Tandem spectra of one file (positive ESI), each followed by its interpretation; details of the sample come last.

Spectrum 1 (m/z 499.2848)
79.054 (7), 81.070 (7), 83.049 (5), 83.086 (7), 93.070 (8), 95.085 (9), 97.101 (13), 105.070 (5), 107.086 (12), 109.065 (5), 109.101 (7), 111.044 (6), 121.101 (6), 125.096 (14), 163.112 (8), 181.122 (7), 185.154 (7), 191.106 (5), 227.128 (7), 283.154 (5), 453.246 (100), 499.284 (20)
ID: Fragments with one fitting formula: 163.112 C11H15O+, 121.101 C9H13+, 111.044 C6H7O2+, 109.101 C8H13+, 107.086 C8H11+, 97.101 C7H13+, 95.085 C7H11+, 93.070 C7H9+, 83.086 C6H11+, 81.070 C6H9+, 79.054 C6H7+. Retention 318 s.

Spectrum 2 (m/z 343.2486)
79.054 (41, C6H7+), 81.070 (37, C6H9+), 83.049 (10, C5H7O+), 83.086 (39, C6H11+), 93.070 (12, C7H9+), 95.085 (12, C7H11+), 97.101 (94, C7H13+), 107.086 (50, C8H11+), 109.065 (15, C7H9O+), 109.101 (36, C8H13+), 121.101 (10, C9H13+), 125.096 (97), 127.075 (14, C7H11O2+), 127.112 (100, C8H15O+), 137.060 (23, C8H9O2+), 143.107 (13, C8H15O2+), 145.122 (8, C8H17O2+), 155.070 (8, C8H11O3+), 173.080 (9, C8H13O4+), 199.132 (10, C11H19O3+), 201.148 (10, C11H21O3+), 343.249 (78, C19H35O5+ precursor)
ID: Tentative composition C19H35O5+. Retention 320 s.

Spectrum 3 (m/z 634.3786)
79.054 (11, C6H7+), 81.070 (15, C6H9+), 83.086 (13, C6H11+), 93.070 (10, C7H9+), 97.101 (55, C7H13+), 107.086 (18, C8H11+), 121.101 (27, C9H13+), 125.096 (81), 139.112 (36, C9H15O+), 153.091 (27, C9H13O2+), 171.101 (20, C9H15O3+), 189.112 (65, C9H17O4+), 203.128 (37, C10H19O4+), 227.128 (100, C12H19O4+), 241.143 (56, C13H21O4+), 245.138 (13, C12H21O5+), 397.223 (25, C21H33O7+), 411.237 (50, C22H35O7+), 415.232 (28, C21H35O8+), 429.248 (49, C22H37O8+), 581.331 (25, C31H49O10+), 599.341 (23, C31H51O11+)
ID: Tentative composition C31H56NO12+. Retention 322 s.

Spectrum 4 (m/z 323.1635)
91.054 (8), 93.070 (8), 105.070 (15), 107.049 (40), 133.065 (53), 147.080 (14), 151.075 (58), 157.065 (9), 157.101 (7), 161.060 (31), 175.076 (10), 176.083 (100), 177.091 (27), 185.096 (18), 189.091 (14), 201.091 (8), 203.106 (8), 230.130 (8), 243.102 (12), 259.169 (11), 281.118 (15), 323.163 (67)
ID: Candidate ion formulas, none certain: C21H23O3+ (score 0.88, explains 100%). Assuming C21H23O3+: peaks explained: 281.118 C18H17O3+, 243.102 C15H15O3+, 203.106 C13H15O2+, 201.091 C13H13O2+, 189.091 C12H13O2+, 185.096 C13H13O+, 177.091 C11H13O2+, 175.076 C11H11O2+, 161.060 C10H9O2+, 157.101 C12H13+, 157.065 C11H9O+, 151.075 C9H11O2+, 147.080 C10H11O+, 133.065 C9H9O+, 107.049 C7H7O+, 105.070 C8H9+, 93.070 C7H9+, 91.054 C7H7+. Precursor loses C3H6 to 281.118. Retention 318 s.

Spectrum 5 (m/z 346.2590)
81.070 (23, C6H9+), 91.054 (100, C7H7+), 93.069 (14, C7H9+), 95.085 (17, C7H11+), 107.085 (11, C8H11+), 109.101 (21, C8H13+), 119.085 (20, C9H11+), 121.102 (9, C9H13+), 125.096 (12), 139.075 (16, C8H11O2+), 141.127 (15, C9H17O+), 149.060 (13, C9H9O2+), 180.010 (11), 195.928 (12), 201.163 (19, C15H21+), 211.205 (16, C14H27O+), 219.173 (17, C15H23O+), 254.247 (70, C16H32NO+), 265.181 (15), 265.215 (18, C17H29O2+), 284.295 (16)
ID: Composition C18H36NO5+; not identified further. This scan alone may not settle the call. Retention 321 s.

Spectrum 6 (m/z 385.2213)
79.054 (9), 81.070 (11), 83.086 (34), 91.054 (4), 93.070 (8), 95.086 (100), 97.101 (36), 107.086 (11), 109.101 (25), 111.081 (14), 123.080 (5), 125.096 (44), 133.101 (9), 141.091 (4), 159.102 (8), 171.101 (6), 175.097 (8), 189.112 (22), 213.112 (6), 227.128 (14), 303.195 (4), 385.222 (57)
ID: Candidate ion formulas, none certain: C20H33O7+ (score 0.83, explains 96%). Assuming C20H33O7+: fragment formulas: 303.195 C19H27O3+, 227.128 C12H19O4+, 213.112 C11H17O4+, 189.112 C9H17O4+, 175.097 C8H15O4+, 171.101 C9H15O3+, 159.102 C8H15O3+, 141.091 C8H13O2+, 133.101 C10H13+, 123.080 C8H11O+, 111.081 C7H11O+, 109.101 C8H13+, 107.086 C8H11+, 97.101 C7H13+, 95.086 C7H11+, 93.070 C7H9+, 91.054 C7H7+, 83.086 C6H11+, 81.070 C6H9+, 79.054 C6H7+. Retention 319 s.

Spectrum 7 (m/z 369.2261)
79.054 (22, C6H7+), 81.070 (39, C6H9+), 83.086 (5, C6H11+), 93.070 (5, C7H9+), 95.086 (56, C7H11+), 97.101 (8, C7H13+), 105.070 (17, C8H9+), 107.085 (7, C8H11+), 109.101 (11, C8H13+), 123.080 (100, C8H11O+), 125.096 (12), 127.112 (17, C8H15O+), 141.091 (20, C8H13O2+), 151.075 (8, C9H11O2+), 153.091 (4, C9H13O2+), 169.086 (7, C9H13O3+), 187.096 (18, C9H15O4+), 189.112 (7, C9H17O4+), 369.226 (51, C20H33O6+ precursor)
ID: Tentative composition C20H33O6+. This ion alone may not settle the call. Retention 323 s.

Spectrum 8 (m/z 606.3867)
79.054 (22, C6H7+), 81.070 (32, C6H9+), 83.086 (28, C6H11+), 93.070 (22, C7H9+), 97.101 (69, C7H13+), 107.086 (37, C8H11+), 121.101 (34, C9H13+), 125.096 (100), 139.112 (50, C9H15O+), 171.101 (28, C9H15O3+), 189.112 (88, C9H17O4+), 203.127 (57, C10H19O4+), 227.128 (90, C12H19O4+), 241.143 (44, C13H21O4+), 245.138 (23, C12H21O5+), 369.227 (26, C20H33O6+), 383.242 (33, C21H35O6+), 387.237 (24, C20H35O7+), 401.253 (38, C21H37O7+), 429.249 (28, C22H37O8+), 553.337 (56, C30H49O9+), 571.347 (41, C30H51O10+)
ID: Tentative composition C30H56NO11+. Retention 319 s.

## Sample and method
Source given for the study: Homo sapiens
Acquired on: Q Exactive
Sample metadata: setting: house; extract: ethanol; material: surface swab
Data set: Homechem LCMS data
MassIVE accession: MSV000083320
